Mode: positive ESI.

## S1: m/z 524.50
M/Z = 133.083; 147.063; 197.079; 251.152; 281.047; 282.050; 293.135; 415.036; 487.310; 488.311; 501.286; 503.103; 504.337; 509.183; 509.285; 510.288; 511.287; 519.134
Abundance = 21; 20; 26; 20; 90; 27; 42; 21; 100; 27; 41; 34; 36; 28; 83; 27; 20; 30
Reads as siloxane background ion. A better scan would help confirm this. tR 9.3 min.

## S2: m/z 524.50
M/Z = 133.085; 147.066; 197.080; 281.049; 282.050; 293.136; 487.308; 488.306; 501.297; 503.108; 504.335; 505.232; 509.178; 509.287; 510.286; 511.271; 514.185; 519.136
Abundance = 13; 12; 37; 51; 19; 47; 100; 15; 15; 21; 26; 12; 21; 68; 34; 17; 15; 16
Reads as siloxane background ion. A better scan would help confirm this. tR 9.3 min.

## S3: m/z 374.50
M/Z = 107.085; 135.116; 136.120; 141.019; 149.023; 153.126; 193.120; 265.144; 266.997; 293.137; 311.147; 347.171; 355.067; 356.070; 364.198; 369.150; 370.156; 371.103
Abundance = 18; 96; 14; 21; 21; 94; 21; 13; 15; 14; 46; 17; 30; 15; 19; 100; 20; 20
Reads as siloxane background ion. A better scan would help confirm this. tR 9.3 min.

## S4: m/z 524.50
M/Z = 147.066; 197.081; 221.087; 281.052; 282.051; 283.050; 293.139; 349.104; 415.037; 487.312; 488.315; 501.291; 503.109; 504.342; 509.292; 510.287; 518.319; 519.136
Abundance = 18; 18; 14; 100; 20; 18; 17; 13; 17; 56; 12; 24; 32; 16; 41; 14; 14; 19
Reads as siloxane background ion. A better scan would help confirm this. tR 9.3 min.

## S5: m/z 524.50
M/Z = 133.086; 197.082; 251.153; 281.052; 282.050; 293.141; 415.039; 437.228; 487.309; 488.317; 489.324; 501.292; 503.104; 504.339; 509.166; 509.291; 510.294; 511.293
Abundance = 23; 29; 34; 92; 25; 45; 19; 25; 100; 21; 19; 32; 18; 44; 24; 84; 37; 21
Reads as siloxane background ion. A better scan would help confirm this. tR 9.3 min.

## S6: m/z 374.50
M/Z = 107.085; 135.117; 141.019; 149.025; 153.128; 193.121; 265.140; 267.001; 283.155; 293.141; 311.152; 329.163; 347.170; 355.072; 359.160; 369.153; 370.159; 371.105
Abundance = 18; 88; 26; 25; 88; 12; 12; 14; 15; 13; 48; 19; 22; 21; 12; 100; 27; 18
Reads as siloxane background ion. A better scan would help confirm this. tR 9.3 min.

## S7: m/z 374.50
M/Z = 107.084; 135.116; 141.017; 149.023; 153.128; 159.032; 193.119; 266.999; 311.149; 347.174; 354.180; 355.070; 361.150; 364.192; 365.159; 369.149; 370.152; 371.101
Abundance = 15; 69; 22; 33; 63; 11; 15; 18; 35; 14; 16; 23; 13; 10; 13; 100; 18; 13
Reads as siloxane background ion. A better scan would help confirm this. tR 9.2 min.

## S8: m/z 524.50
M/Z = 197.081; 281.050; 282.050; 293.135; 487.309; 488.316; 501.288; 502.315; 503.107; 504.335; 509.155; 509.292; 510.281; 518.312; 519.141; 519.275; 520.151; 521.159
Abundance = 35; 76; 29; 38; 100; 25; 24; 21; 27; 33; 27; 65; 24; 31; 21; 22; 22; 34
Reads as siloxane background ion. A better scan would help confirm this. tR 9.3 min.

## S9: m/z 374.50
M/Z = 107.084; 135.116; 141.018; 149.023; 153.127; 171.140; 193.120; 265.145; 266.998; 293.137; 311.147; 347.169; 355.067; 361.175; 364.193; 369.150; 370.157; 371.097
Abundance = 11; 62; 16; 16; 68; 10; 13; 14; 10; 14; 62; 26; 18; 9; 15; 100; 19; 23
Reads as siloxane background ion. A better scan would help confirm this. tR 9.3 min.

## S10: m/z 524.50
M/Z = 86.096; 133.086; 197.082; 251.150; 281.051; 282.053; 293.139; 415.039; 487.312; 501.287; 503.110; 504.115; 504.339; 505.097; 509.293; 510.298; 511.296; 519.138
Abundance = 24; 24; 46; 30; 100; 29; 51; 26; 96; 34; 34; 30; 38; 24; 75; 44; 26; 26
Reads as siloxane background ion. A better scan would help confirm this. tR 9.3 min.

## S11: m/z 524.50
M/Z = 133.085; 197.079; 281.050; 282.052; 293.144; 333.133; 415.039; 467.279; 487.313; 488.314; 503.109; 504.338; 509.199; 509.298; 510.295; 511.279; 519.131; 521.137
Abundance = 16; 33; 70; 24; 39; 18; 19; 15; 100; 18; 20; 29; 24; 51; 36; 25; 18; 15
Reads as siloxane background ion. A better scan would help confirm this. tR 9.2 min.

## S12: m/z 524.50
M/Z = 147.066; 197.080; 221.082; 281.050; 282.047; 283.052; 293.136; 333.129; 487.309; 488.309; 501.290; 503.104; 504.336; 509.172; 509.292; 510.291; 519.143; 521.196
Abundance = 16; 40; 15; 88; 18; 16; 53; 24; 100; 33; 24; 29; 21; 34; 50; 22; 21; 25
Reads as siloxane background ion. A better scan would help confirm this. tR 9.2 min.

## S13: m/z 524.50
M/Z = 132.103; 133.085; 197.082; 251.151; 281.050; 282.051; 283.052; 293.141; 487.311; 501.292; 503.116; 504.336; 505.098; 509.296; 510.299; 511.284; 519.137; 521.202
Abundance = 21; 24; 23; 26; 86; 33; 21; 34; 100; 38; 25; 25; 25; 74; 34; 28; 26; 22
Reads as siloxane background ion. A better scan would help confirm this. tR 9.3 min.

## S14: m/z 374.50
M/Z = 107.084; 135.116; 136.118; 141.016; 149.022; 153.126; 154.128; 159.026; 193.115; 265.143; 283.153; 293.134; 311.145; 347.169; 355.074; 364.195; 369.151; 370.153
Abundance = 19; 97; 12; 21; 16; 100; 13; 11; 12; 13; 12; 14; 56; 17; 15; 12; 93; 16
Reads as siloxane background ion. A better scan would help confirm this. tR 9.3 min.

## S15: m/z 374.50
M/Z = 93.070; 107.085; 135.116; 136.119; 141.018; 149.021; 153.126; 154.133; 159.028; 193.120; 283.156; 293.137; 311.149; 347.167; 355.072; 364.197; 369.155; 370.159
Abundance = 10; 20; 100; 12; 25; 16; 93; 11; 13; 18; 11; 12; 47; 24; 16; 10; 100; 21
Reads as siloxane background ion. A better scan would help confirm this. tR 9.3 min.

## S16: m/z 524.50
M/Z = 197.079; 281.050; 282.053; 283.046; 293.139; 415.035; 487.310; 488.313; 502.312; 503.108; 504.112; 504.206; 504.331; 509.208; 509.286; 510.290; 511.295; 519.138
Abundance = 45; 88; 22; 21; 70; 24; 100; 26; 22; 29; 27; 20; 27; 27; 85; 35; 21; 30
Reads as siloxane background ion. A better scan would help confirm this. tR 9.2 min.

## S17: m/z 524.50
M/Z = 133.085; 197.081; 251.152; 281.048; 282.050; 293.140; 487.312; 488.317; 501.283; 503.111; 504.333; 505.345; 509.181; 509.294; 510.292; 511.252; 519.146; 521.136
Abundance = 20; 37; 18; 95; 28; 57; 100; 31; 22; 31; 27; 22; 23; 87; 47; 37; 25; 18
Reads as siloxane background ion. A better scan would help confirm this. tR 9.3 min.

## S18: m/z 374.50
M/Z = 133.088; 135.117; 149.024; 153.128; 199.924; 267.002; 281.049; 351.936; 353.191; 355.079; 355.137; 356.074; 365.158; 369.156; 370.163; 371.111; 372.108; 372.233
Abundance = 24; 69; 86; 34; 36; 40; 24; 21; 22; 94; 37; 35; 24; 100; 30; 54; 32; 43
Reads as siloxane background ion. A better scan would help confirm this. tR 9.2 min.

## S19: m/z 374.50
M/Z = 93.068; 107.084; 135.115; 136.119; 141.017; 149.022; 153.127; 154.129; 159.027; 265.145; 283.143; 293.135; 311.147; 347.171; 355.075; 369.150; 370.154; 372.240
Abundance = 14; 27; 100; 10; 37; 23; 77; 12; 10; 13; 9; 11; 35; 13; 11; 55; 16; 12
Reads as siloxane background ion. A better scan would help confirm this. tR 9.3 min.

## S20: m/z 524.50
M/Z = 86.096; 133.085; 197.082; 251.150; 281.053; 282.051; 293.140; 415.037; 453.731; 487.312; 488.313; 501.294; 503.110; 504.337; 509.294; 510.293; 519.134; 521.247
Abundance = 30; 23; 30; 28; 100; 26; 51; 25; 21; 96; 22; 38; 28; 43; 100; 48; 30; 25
Reads as siloxane background ion. A better scan would help confirm this. tR 9.3 min.

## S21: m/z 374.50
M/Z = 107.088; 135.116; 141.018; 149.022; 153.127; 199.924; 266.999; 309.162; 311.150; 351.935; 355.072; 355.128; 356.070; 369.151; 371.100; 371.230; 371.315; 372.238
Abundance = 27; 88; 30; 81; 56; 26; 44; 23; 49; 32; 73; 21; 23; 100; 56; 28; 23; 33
Reads as siloxane background ion. A better scan would help confirm this. tR 9.2 min.

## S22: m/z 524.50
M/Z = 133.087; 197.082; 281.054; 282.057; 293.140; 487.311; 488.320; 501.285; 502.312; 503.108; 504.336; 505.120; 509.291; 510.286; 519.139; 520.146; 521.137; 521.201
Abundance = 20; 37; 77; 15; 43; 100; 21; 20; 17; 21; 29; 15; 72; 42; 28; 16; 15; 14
Reads as siloxane background ion. A better scan would help confirm this. tR 9.2 min.

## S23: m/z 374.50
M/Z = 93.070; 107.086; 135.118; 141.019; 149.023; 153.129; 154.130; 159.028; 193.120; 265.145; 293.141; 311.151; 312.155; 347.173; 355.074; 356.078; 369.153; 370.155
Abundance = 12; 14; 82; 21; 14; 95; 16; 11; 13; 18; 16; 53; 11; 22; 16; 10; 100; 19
Reads as siloxane background ion. A better scan would help confirm this. tR 9.3 min.

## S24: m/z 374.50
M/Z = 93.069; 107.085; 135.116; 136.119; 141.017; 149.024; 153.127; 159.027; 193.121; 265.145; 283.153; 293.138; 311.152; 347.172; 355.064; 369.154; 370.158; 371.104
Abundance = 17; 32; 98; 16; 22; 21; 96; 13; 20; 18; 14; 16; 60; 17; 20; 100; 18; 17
Reads as siloxane background ion. A better scan would help confirm this. tR 9.3 min.

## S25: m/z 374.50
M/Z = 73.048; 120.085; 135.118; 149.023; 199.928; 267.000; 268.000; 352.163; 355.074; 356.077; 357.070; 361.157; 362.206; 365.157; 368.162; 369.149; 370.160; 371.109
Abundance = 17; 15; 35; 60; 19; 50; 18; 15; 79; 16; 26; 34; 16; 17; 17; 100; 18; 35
Reads as siloxane background ion. A better scan would help confirm this. tR 9.2 min.

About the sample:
Organism: Homo sapiens
Acquired on: TripleTOF 5600+
Sample metadata: method: SWATH positive mode; clinical group: NASH without carcinoma; material: serum
Study: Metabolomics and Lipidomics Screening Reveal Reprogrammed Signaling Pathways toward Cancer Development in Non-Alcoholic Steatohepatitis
Tags: NASH, HCC, Cancer, Metabolomics
